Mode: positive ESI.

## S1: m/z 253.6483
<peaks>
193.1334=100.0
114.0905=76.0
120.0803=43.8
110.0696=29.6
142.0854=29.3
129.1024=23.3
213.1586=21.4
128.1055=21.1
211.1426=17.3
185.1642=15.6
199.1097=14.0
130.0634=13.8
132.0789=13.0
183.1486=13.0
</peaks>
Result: No confident formula. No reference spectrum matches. RT = 228 s

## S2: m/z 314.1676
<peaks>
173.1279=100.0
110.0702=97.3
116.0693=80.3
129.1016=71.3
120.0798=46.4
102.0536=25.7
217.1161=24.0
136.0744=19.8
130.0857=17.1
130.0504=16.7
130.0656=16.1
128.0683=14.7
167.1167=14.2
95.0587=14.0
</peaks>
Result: Fragments with one fitting formula: 116.0693 C5H10NO2+, 102.0536 C4H8NO2+. Tentative formulas, best first: C14H24N3O5+, score 0.12. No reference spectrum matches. RT = 229 s

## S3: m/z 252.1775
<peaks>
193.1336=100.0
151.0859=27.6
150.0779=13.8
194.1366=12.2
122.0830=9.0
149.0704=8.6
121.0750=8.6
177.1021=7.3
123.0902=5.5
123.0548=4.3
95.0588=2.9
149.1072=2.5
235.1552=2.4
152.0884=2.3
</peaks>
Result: Ion formula probably C12H22N5O+. A better scan would help confirm this. Confidence 0.71. RT = 222 s.
Annotated peaks: 121.0750 C7H9N2+ | 123.0548 C6H7N2O+ | 123.0902 C7H11N2+ | 149.0704 C8H9N2O+ | 151.0859 C8H11N2O+ | 177.1021 C10H13N2O+ (loss of C2H9N3) | 193.1336 C11H17N2O+ (loss of CH5N3)
Possible structures for C12H21N5O [M+H]+ (probability): CC(C)C1C(=O)C(CCCNC(=N)N)=NC=C1N (0.13) | CCC(C)c1ncc(CCCNC(=N)N)[nH]c1=O (in silico) (0.05) | Arglecin, CC(C)Cc1ncc(CCCNC(=N)N)[nH]c1=O (0.04) | other (0.78)

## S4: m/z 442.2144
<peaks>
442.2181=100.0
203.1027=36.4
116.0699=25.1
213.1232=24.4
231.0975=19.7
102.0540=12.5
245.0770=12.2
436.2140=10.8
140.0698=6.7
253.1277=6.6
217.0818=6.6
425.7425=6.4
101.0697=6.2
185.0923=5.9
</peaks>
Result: Fragments with one fitting formula: 116.0699 C5H10NO2+, 102.0540 C4H8NO2+, 101.0697 C4H9N2O+. No confident formula. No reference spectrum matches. RT = 239 s

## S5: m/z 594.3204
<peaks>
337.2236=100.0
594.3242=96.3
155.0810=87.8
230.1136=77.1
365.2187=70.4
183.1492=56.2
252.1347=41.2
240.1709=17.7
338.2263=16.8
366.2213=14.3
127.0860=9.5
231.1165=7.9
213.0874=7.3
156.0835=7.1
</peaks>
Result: [M+H]+ of C27H43N7O8; a weak lead is CCC(C)C(NC(=O)C1CCCN1C(=O)CNC(=O)C1CCCN1)C(=O)N1CCCC1C(=O)NC(CC(N)=O)C(=O)O or something close to it. Confidence 0.68. RT = 243 s.
Annotated peaks: 127.0860 C6H11N2O+ | 155.0810 C7H11N2O2+ | 183.1492 C10H19N2O+ | 594.3242 C27H44N7O8+ (precursor)
Possible structures for C27H43N7O8 [M+H]+ (probability): CCC(C)C(NC(=O)C1CCCN1C(=O)CNC(=O)C1CCCN1)C(=O)N1CCCC1C(=O)NC(CC(N)=O)C(=O)O (0.68) | CC(C)CC(NC(=O)C1CCCN1C(=O)CNC(=O)C1CCCN1)C(=O)N1CCCC1C(=O)NC(CC(N)=O)C(=O)O (in silico) (0.04) | other (0.28)

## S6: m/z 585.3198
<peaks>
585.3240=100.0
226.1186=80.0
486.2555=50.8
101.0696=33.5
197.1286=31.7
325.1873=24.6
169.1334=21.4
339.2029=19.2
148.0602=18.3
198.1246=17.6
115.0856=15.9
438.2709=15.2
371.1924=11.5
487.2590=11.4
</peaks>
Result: [M+H]+ of C26H44N6O9; a weak lead is CC(C)CC(NC(=O)C(CCC(N)=O)NC(=O)C1CCCN1C(=O)C(N)C(C)C)C(=O)NC(CCC(=O)O)C(=O)O or something close to it. Class: Polypeptides. Confidence 0.52. RT = 244 s.
Annotated peaks: 101.0696 C4H9N2O+ | 115.0856 C5H11N2O+ | 169.1334 C9H17N2O+ | 197.1286 C10H17N2O2+ | 371.1924 C16H27N4O6+ | 486.2555 C21H36N5O8+ (loss of C5H9NO) | 585.3240 C26H45N6O9+ (precursor)
Possible structures for C26H44N6O9 [M+H]+ (probability): CC(C)CC(NC(=O)C(CCC(N)=O)NC(=O)C1CCCN1C(=O)C(N)C(C)C)C(=O)NC(CCC(=O)O)C(=O)O (0.22) | CCC(C)C(NC(=O)C(CCC(N)=O)NC(=O)C1CCCN1C(=O)C(N)C(C)C)C(=O)NC(CCC(=O)O)C(=O)O (in silico) (0.04) | other (0.74)

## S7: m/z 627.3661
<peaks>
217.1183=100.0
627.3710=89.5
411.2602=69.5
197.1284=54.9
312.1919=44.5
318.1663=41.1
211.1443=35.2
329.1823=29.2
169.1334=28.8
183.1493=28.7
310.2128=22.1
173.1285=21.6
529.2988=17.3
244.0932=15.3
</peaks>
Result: [M+H]+ of C29H50N6O9; a weak lead is CCC(C)C(NC(=O)C1CCCN1C(=O)C(N)C(C)C)C(=O)NC(C(=O)N1CCCC1C(=O)NC(C(=O)O)C(C)O)C(C)O or something close to it. Class: Polypeptides. Confidence 0.52. RT = 242 s.
Annotated peaks: 169.1334 C9H17N2O+ | 173.1285 C8H17N2O2+ | 183.1493 C10H19N2O+ | 197.1284 C10H17N2O2+ | 211.1443 C11H19N2O2+ | 627.3710 C29H51N6O9+ (precursor)
Possible structures for C29H50N6O9 [M+H]+ (probability): CCC(C)C(NC(=O)C1CCCN1C(=O)C(N)C(C)C)C(=O)NC(C(=O)N1CCCC1C(=O)NC(C(=O)O)C(C)O)C(C)O (0.26) | CC(C)CC(NC(=O)C1CCCN1C(=O)C(N)C(C)C)C(=O)NC(C(=O)N1CCCC1C(=O)NC(C(=O)O)C(C)O)C(C)O (in silico) (0.06) | other (0.68)

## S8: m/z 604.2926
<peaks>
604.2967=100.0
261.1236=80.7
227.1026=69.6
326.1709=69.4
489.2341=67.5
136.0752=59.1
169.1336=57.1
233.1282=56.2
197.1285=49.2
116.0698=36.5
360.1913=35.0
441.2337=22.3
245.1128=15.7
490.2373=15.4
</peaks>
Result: Likely beta-casochemotide-1, CC(C)C(NC(=O)C1CCCN1C(=O)C(N)Cc1ccc(O)cc1)C(=O)NC(CCC(=O)O)C(=O)N1CCCC1C(=O)O or a close isomer (C29H41N5O9, [M+H]+). Class: Polypeptides. Confidence 0.74. RT = 240 s.
Annotated peaks: 116.0698 C5H10NO2+ | 136.0752 C8H10NO+ | 169.1336 C9H17N2O+ | 197.1285 C10H17N2O2+ | 233.1282 C13H17N2O2+ | 245.1128 C10H17N2O5+ | 489.2341 C24H33N4O7+ | 604.2967 C29H42N5O9+ (precursor)
Possible structures for C29H41N5O9 [M+H]+ (probability): beta-casochemotide-1, CC(C)C(NC(=O)C1CCCN1C(=O)C(N)Cc1ccc(O)cc1)C(=O)NC(CCC(=O)O)C(=O)N1CCCC1C(=O)O (0.74) | other (0.26)

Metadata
Source: Photorhabdus or Xenorhabdus
MS platform: impact
Preparation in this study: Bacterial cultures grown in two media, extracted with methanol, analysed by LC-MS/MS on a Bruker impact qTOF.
Material: bacterial culture extract
Extract: methanol
Method: Bruker impact qTOF LC-MS/MS
Project: PhotoXeno Thai screen
Keywords: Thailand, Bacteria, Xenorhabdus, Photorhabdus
